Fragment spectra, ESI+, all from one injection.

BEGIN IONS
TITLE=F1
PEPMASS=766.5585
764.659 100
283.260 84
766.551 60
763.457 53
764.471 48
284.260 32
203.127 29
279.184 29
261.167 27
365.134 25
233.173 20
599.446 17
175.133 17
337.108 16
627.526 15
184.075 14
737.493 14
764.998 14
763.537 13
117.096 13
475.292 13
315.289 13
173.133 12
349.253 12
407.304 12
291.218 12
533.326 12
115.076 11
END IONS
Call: Small ions: 173.133 C13H17+, 115.076 C6H11O2+. Eluted at 597 s.

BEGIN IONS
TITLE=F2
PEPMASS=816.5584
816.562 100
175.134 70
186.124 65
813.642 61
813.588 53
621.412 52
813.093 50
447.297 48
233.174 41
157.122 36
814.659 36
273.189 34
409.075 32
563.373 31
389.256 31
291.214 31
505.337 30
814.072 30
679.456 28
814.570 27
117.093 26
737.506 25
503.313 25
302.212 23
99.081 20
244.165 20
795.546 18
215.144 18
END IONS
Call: Small ions: 157.122 C9H17O2+, 99.081 C6H11O+. Eluted at 597 s.

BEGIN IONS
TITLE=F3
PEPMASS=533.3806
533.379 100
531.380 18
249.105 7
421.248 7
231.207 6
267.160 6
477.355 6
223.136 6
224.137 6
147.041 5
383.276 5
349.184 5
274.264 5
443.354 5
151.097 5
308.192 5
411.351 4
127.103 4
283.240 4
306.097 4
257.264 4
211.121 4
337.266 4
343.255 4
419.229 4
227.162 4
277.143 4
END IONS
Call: Best ion formula, uncertain: C30H54NaO6+. Another ion of the same compound would help confirm this. Eluted at 599 s.

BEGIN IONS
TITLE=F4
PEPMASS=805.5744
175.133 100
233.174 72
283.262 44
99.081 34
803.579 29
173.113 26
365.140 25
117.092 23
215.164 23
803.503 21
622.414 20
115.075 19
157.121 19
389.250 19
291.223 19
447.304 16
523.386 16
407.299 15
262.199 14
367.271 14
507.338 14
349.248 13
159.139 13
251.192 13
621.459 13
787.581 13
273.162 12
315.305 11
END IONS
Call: Small ions: 115.075 C6H11O2+. Eluted at 600 s.

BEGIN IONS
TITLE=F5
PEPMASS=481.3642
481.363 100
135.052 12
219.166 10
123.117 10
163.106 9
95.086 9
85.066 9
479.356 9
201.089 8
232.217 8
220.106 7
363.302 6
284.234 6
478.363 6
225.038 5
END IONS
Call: Best ion formula, uncertain: C30H50NaO3+. Another ion of the same compound would help confirm this. Eluted at 602 s.

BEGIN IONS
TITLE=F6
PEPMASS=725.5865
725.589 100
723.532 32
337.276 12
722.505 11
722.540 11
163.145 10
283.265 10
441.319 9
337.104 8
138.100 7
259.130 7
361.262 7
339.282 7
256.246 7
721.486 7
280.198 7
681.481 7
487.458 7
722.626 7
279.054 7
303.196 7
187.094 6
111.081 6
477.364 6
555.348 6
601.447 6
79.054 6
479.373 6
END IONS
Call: Best ion formula, uncertain: C41H82NaO8+. Another ion of the same compound would help confirm this. Eluted at 602 s.

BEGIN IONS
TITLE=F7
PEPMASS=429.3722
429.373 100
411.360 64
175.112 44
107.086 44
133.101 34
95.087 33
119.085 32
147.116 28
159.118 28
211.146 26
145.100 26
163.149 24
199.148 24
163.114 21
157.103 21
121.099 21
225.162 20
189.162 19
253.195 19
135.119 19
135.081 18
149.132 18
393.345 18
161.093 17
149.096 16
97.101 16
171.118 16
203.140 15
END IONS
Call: Composition C29H49O2+; not identified further. Eluted at 604 s.

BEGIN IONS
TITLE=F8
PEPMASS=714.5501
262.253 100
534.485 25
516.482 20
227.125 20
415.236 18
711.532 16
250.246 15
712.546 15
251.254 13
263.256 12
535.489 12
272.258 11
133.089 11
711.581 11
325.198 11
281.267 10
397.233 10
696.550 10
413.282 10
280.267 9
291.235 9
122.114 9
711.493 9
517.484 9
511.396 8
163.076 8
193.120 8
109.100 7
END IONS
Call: Likely the lipid HexCer 34:2;O3 (C40H75NO9, [M+H]+). Eluted at 605 s.

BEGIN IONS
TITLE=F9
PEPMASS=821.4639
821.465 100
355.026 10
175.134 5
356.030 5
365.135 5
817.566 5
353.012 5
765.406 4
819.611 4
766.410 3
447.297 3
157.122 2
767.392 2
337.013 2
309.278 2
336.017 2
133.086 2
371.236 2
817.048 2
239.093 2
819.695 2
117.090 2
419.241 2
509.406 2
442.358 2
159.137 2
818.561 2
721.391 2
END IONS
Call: Best ion formula, uncertain: C42H70NaO14+. Eluted at 606 s.

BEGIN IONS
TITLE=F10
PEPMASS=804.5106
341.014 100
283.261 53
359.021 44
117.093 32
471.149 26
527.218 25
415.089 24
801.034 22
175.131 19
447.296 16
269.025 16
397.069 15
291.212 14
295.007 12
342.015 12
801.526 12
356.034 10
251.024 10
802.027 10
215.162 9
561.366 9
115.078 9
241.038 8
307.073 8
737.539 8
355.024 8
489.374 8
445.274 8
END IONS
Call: No annotation. Eluted at 606 s.

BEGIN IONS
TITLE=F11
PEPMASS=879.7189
451.353 100 C29H48NaO2+
469.365 59
452.358 36
470.366 22
309.278 21 C20H37O2+
877.707 11
877.664 11
877.487 6
809.588 5
370.282 5
471.414 4 C30H56NaO2+
127.149 4
453.363 4
175.142 4
279.170 4
353.318 4
283.173 4
561.231 4
141.165 4
183.206 3
191.029 3
117.094 3
537.443 3
161.134 3
815.611 3
178.116 3
444.371 3
808.567 3
END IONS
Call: Best ion formula, uncertain: C58H96NaO4+. This scan alone may not settle the call. (p = 0.87). Eluted at 607 s.

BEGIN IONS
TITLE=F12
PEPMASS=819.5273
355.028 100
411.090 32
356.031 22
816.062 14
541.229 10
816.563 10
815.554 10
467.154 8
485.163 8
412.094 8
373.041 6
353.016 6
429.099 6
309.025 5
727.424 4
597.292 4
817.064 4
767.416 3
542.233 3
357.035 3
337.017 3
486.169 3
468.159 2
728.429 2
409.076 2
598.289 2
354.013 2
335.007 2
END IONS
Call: Best ion formula, uncertain: C42H76NO14+. What was isolated is the M+1 isotope of that ion. (p = 0.57). Eluted at 608 s.

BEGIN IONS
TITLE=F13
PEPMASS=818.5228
355.028 100 C14H11O11+
411.091 25 C18H19O11+
816.062 18
815.556 17
356.034 15
541.227 8
337.017 7 C14H9O10+
429.103 7 C18H21O12+
816.558 6
485.161 6
353.013 6 C14H9O11+
467.155 5
373.036 5
309.019 5
412.094 4
815.052 4
814.544 4
523.253 4
597.294 3
727.422 3
237.039 3
542.229 3
423.199 3
357.034 3
233.176 2
409.075 2
413.091 2
293.210 2
END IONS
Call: Best ion formula, uncertain: C42H76NO14+. Another ion of the same compound would help confirm this. (p = 0.80). Eluted at 610 s.

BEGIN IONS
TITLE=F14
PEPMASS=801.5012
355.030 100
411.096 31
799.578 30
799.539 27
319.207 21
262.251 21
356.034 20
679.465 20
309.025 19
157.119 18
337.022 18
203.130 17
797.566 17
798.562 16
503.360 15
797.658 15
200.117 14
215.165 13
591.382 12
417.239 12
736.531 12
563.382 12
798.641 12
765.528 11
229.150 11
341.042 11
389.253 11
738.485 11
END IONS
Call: Best ion formula, uncertain: C42H73O14+. This scan alone may not settle the call. Eluted at 611 s.

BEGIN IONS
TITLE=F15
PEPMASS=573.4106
317.171 100 C17H26NaO4+
573.404 22
319.189 20
318.176 19
571.453 12
337.104 9
291.190 6
137.100 5
283.258 4
555.434 4
297.256 4
261.111 4 C15H17O4+
570.447 4
431.782 4
133.072 4
248.140 4
169.089 3
553.504 3
167.148 3
131.109 3
184.894 3
214.117 3
301.183 3
175.155 3
529.375 3
317.363 3
115.092 3
373.310 3
END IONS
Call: Best ion formula, uncertain: C33H58NaO6+. This scan alone may not settle the call. (p = 0.79). Eluted at 611 s.

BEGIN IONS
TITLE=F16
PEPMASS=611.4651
423.359 100 C30H47O+
424.365 39
609.460 11
262.250 9
277.218 8
611.469 7 C39H63O5+ (precursor)
263.252 6
351.302 6 C26H39+
269.224 6
405.344 6
425.367 5
213.105 5
105.075 5
283.161 5
608.476 5
97.102 5 C7H13+
137.133 5
309.275 5
135.086 4
151.121 4
407.355 4
115.080 4
259.175 4
95.085 4 C7H11+
241.194 4
287.224 4
568.373 4
163.147 4
END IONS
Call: Best ion formula, uncertain: C39H63O5+. This scan alone may not settle the call. (p = 0.82). Eluted at 617 s.

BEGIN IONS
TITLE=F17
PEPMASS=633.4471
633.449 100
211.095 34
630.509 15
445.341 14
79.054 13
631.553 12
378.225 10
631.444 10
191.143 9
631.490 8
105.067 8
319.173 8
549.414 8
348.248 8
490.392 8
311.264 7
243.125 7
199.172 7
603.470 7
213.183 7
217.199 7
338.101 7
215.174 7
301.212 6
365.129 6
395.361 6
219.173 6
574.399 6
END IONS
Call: Best ion formula, uncertain: C39H62NaO5+. Another ion of the same compound would help confirm this. Eluted at 617 s.

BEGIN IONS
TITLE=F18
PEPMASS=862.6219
264.269 100 C18H34N+
520.506 98 C34H66NO2+
521.509 29
502.494 22
844.615 17 C46H86NO12+ (loss of H2O)
265.271 15
293.207 10
522.513 10
517.381 8
858.617 8
858.678 7
503.508 7
845.623 7
425.376 6 C30H49O+
504.515 5
518.395 5
365.135 5
860.582 5
521.458 4 C33H61O4+
282.277 4 C18H36NO+
705.467 4
173.140 4
339.318 4
255.171 4
253.275 4
331.117 4
547.384 4
283.277 4
END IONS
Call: Tentatively the lipid Hex2Cer 34:1;O2 (C46H87NO13, [M+H]+). (p = 0.59). Eluted at 619 s.

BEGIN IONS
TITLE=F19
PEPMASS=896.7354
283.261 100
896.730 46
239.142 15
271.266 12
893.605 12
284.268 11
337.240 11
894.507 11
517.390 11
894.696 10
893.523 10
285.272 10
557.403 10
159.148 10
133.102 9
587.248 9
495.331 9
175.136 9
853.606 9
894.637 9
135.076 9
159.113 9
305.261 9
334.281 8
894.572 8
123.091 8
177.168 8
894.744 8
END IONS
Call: Small ions: 159.113 C7H15N2O2+, 123.091 C7H11N2+. Eluted at 619 s.

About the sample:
Species: Homo sapiens
Acquired on: maXis
Study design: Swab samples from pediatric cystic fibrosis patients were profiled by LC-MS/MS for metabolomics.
Clinical group: pediatric cystic fibrosis
Method: maXis LC-MS/MS
Data set: Pediatric CF samples
